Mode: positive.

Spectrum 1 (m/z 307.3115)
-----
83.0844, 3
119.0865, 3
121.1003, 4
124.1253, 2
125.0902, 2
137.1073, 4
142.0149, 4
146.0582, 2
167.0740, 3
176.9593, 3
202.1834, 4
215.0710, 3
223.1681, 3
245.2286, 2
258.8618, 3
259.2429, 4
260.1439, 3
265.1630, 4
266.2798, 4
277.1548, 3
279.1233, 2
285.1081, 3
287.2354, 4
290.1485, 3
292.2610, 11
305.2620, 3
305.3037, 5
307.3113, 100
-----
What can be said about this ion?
Fragments with one fitting formula: 83.0844 C6H11+. Eluted at 511 s.

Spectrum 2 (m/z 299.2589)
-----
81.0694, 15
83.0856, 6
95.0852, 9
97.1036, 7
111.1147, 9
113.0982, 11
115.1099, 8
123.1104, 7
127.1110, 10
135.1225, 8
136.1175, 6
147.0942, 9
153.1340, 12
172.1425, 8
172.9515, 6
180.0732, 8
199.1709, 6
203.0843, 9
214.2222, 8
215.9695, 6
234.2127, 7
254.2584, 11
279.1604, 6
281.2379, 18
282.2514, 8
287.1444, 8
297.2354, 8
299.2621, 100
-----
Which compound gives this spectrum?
Tentative composition C18H35O3+. Eluted at 513 s.

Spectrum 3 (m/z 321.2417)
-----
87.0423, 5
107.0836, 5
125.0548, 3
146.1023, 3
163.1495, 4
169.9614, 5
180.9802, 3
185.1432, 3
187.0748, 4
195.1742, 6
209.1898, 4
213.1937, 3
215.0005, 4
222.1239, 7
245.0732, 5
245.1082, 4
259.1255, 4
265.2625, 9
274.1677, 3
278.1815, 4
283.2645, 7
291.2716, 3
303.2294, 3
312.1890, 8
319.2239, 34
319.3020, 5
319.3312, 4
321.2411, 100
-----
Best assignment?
The ion is C18H34NaO3+. Another ion of the same compound would help confirm this. Eluted at 513 s.

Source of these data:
Organism: Mus musculus
Acquired on: maXis
Preparation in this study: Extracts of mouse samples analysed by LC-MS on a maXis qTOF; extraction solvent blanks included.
Sample: model: STAM; genotype: Cd8a knockout
Project: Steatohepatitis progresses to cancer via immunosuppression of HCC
